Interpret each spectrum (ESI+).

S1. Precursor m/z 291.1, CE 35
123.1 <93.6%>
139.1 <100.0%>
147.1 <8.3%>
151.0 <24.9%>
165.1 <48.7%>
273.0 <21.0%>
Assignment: Best ion formula, uncertain: C15H15O6+. The call may need more than this one scan. It comes off at 26.4 min.

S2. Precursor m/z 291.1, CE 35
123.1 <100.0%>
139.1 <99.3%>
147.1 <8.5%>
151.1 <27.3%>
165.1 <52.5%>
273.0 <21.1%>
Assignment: Best ion formula, uncertain: C15H15O6+. The call may need more than this one scan. It comes off at 26.5 min.

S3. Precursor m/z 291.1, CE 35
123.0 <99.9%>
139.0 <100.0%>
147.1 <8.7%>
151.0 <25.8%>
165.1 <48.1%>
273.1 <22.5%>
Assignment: Best ion formula, uncertain: C15H15O6+. The call may need more than this one scan. It comes off at 26.5 min.

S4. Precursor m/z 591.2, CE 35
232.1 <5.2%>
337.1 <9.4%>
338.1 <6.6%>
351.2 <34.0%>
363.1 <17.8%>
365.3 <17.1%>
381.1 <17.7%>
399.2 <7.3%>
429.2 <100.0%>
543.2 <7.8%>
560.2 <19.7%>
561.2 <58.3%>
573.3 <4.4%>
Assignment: Best ion formula, uncertain: C27H36NaO13+. The call may need more than this one scan. It comes off at 28.5 min.

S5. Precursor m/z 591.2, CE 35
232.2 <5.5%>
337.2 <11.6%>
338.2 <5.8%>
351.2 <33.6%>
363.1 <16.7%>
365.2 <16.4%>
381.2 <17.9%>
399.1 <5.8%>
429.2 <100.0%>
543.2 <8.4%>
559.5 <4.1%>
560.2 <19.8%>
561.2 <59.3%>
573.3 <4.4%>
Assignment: Best ion formula, uncertain: C27H36NaO13+. The call may need more than this one scan. It comes off at 28.6 min.

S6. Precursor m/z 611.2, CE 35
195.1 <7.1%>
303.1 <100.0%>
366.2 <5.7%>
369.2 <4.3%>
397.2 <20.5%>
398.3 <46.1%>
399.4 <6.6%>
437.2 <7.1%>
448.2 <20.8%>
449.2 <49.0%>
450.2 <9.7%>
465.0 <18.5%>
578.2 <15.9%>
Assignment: Best ion formula, uncertain: C27H31O16+. The call may need more than this one scan. It comes off at 30.4 min.

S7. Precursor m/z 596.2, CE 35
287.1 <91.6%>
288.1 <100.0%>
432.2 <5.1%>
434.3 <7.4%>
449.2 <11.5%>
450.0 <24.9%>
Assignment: Best ion formula, uncertain: C27H31O15+. What was isolated is the M+1 isotope of that ion. It comes off at 32.4 min.

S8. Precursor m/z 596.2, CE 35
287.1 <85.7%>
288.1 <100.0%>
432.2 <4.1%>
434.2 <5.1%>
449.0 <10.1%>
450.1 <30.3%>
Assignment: Best ion formula, uncertain: C27H31O15+. What was isolated is the M+1 isotope of that ion. It comes off at 32.5 min.

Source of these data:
Species named by the depositors: Eucommia ulmoides
Mass spectrometer: LTQ-FT (Thermo Fisher Scientific)
This injection: isolate: KDRI2022_SE33_EU0001; organism: Eucommia ulmoides; tissue: leaf
Dataset: Eucommia ulmoides leaf metabolite analysis
